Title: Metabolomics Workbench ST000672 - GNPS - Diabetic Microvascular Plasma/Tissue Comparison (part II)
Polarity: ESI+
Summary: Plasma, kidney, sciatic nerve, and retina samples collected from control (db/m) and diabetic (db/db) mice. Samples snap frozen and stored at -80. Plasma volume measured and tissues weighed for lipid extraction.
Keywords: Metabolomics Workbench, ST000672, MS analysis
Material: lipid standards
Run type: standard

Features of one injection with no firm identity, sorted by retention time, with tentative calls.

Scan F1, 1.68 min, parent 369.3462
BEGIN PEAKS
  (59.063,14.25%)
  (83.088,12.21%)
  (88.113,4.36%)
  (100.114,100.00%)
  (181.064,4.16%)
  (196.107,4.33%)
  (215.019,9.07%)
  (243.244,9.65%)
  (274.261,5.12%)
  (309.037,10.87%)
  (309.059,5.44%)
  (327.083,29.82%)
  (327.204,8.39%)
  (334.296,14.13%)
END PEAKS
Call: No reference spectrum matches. Candidate ion formulas, none certain: C22H45N2O2+, score 0.20. Low-mass fragments fit 100.114 C6H14N+.

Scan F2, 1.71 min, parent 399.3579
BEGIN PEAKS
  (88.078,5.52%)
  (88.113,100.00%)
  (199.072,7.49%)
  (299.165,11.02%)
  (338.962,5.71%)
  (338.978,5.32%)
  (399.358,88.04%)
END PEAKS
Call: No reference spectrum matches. Candidate ion formulas, none certain: C23H47N2O3+, score 0.18. Low-mass fragments fit 88.113 C5H14N+.

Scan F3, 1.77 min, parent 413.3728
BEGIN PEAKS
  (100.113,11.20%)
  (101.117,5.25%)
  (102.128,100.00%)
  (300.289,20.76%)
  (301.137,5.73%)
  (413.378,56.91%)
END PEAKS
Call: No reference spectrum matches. Candidate ion formulas, none certain: C24H49N2O3+, score 0.70. Top candidate: [M+H]+ of C24H48N2O3. If C24H49N2O3+: assigned ions: 300.289 C18H38NO2+, 102.128 C6H16N+, 100.113 C6H14N+.

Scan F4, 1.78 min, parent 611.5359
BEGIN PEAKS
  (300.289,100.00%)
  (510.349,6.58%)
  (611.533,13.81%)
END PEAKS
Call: A weak lead: Cer 36:3;O4, C36H67NO5, [M+NH4]+. (p = 0.51).
Peak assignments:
  m/z 611.533 precursor
  m/z 300.289 C18H38NO2+

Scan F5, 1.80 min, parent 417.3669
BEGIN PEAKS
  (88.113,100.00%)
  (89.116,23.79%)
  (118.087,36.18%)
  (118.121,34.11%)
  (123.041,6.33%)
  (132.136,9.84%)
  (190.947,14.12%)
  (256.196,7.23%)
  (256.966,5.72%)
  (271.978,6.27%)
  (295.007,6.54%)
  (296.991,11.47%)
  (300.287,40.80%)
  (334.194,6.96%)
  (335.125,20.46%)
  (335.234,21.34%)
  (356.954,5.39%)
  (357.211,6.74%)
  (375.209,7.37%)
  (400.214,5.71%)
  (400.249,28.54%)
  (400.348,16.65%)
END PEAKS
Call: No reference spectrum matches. No formula scored well. Low-mass fragments fit 118.087 C5H12NO2+, 88.113 C5H14N+.

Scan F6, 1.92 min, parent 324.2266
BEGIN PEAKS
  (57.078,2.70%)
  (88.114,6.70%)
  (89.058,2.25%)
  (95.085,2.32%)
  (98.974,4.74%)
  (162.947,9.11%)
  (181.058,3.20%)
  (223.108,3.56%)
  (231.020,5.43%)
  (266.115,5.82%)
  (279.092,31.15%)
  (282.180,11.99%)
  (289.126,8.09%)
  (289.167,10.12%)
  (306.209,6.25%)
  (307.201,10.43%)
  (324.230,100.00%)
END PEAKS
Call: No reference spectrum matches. No formula scored well. Precursor loses NH3 to 307.201, C3H6 to 282.180.

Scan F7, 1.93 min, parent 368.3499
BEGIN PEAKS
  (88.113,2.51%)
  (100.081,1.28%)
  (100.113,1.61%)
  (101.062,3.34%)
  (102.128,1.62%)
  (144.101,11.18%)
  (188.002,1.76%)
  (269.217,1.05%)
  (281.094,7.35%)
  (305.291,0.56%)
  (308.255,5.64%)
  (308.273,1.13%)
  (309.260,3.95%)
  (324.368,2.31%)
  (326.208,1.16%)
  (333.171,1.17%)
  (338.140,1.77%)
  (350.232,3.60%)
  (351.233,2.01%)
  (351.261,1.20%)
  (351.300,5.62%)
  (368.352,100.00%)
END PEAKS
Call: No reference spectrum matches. No formula scored well. Low-mass fragments fit 102.128 C6H16N+, 100.113 C6H14N+, 88.113 C5H14N+.

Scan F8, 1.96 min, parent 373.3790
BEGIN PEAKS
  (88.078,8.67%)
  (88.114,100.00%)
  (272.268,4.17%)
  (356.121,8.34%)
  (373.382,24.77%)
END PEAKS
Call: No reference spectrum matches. Candidate ion formulas, none certain: C22H49N2O2+, score 0.09. Low-mass fragments fit 88.114 C5H14N+.

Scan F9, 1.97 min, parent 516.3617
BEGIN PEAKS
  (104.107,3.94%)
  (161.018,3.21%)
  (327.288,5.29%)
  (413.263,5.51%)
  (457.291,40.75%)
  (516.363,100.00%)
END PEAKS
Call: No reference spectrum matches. No formula scored well. Precursor loses C3H9N to 457.291. Low-mass fragments fit 104.107 C5H14NO+.

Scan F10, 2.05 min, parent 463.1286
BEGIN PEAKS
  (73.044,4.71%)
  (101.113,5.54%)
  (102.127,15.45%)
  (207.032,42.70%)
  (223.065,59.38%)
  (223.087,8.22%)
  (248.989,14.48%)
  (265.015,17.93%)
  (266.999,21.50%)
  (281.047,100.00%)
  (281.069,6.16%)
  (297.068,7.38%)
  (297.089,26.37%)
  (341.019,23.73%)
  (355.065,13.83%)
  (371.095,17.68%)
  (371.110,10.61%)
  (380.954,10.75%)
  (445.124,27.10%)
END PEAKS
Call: Reads as siloxane background ion. (p = 0.95)

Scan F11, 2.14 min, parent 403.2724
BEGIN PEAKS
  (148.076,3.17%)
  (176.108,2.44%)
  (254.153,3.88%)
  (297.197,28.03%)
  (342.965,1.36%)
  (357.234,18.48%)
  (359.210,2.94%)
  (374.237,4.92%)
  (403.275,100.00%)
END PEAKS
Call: Likely formula C27H34N2O ([M+H]+, ion C27H35N2O+). Likely class: Triphenyl compounds. (p = 0.71).
Possible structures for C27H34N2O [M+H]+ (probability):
  bis[4-(diethylamino)phenyl]-phenylmethanol, CCN(CC)c1ccc(C(O)(c2ccccc2)c2ccc(N(CC)CC)cc2)cc1 45%
  CCOC(c1ccccc1)(c1ccc(N(C)C)cc1)c1ccc(N(CC)CC)cc1 (in silico) 4%
  not listed 51%
Peak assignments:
  m/z 403.275 precursor
  m/z 359.210 C24H27N2O+ (loss of C3H8)
  m/z 357.234 C25H29N2+ (loss of C2H6O)
  m/z 297.197 C19H25N2O+ (loss of C8H10)
  m/z 254.153 C17H20NO+ (loss of C10H15N)
  m/z 176.108 C11H14NO+
  m/z 148.076 C9H10NO+

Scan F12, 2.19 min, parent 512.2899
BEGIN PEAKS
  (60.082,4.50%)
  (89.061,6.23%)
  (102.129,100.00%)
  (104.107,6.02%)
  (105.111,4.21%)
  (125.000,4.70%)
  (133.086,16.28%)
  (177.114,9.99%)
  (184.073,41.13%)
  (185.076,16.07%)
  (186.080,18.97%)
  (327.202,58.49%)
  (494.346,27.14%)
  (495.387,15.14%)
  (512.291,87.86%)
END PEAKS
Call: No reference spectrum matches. No formula scored well. Low-mass fragments fit 104.107 C5H14NO+, 102.129 C6H16N+, 89.061 C4H9O2+.

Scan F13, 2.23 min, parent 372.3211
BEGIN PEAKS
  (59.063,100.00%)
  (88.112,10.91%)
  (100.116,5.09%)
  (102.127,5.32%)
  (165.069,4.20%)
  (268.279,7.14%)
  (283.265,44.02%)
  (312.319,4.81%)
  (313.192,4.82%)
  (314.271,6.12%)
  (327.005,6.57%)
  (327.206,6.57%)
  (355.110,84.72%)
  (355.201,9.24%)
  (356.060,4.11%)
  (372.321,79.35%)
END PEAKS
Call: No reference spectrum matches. No formula scored well. Low-mass fragments fit 102.127 C6H16N+, 88.112 C5H14N+.

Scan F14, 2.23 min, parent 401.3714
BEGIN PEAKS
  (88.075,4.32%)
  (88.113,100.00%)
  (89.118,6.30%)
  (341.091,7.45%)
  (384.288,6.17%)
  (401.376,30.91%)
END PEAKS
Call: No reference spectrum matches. Candidate ion formulas, none certain: C23H49N2O3+, score 0.19. Low-mass fragments fit 88.113 C5H14N+.

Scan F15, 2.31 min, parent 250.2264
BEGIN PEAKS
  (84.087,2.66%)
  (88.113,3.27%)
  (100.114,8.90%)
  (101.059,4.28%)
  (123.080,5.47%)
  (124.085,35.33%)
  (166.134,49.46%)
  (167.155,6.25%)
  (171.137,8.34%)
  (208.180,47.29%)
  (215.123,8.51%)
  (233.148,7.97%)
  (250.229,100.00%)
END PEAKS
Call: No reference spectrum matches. No formula scored well. Precursor loses C3H6 to 208.180. Low-mass fragments fit 167.155 C10H19N2+, 100.114 C6H14N+, 88.113 C5H14N+.

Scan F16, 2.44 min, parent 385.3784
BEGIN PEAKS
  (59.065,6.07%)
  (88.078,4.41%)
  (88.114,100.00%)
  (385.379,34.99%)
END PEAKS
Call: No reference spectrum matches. Candidate ion formulas, none certain: C23H49N2O2+, score 0.34. Low-mass fragments fit 88.114 C5H14N+.

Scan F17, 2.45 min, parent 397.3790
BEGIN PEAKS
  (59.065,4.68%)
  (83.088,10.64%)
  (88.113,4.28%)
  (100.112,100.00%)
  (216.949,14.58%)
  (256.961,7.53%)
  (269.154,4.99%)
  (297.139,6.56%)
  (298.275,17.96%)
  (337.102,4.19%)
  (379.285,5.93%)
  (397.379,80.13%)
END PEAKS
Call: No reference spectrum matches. Candidate ion formulas, none certain: C24H49N2O2+, score 0.38. Low-mass fragments fit 100.112 C6H14N+.

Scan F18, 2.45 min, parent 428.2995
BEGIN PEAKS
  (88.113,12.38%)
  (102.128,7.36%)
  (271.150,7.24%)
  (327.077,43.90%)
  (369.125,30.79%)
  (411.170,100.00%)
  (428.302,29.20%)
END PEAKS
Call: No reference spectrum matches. No formula scored well. Low-mass fragments fit 102.128 C6H16N+, 88.113 C5H14N+.

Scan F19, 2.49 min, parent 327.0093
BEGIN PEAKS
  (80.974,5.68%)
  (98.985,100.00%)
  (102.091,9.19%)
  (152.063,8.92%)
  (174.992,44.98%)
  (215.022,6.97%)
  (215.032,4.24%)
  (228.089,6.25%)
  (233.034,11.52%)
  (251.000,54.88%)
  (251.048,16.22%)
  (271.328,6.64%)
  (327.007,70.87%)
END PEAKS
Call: Ion formula probably C9H19Cl3O4P+.

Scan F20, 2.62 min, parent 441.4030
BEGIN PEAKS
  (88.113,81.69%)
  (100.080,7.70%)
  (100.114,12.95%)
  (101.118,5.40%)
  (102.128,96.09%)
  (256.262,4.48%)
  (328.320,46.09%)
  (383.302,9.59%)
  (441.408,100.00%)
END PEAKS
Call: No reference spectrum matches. Candidate ion formulas, none certain: C26H53N2O3+, score 0.63. Top candidate: [M+H]+ of C26H52N2O3. If C26H53N2O3+: fragments: 328.320 C20H42NO2+, 256.262 C16H34NO+, 102.128 C6H16N+, 100.114 C6H14N+, 88.113 C5H14N+.

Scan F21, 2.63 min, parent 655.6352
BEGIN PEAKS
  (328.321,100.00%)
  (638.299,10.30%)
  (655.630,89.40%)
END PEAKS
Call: Ion formula C40H83N2O4+; adduct and structure open. A better scan would help confirm this. (p = 0.91).
Peak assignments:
  m/z 655.630 precursor
  m/z 328.321 C20H42NO2+

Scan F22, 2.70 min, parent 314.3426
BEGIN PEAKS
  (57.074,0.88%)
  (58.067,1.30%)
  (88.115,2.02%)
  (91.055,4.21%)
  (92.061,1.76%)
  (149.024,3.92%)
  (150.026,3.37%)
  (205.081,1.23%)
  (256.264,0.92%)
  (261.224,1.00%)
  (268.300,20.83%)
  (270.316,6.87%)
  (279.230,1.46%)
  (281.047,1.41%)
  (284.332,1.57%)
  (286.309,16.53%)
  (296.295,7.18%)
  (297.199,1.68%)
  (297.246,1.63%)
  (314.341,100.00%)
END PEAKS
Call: Likely formula C20H44NO ([M]+, ion C20H44NO+). (p = 0.83).
Possible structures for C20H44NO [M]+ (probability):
  hexadecyl-(2-hydroxyethyl)-dimethylazanium, CCCCCCCCCCCCCCCC[N+](C)(C)CCO 15%
  not listed 85%
Peak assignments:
  m/z 314.341 precursor
  m/z 286.309 C18H40NO+ (loss of C2H4)
  m/z 284.332 C19H42N+ (loss of CH2O)
  m/z 270.316 C18H40N+ (loss of C2H4O)
  m/z 268.300 C18H38N+ (loss of C2H6O)
  m/z 256.264 C16H34NO+ (loss of C4H10)
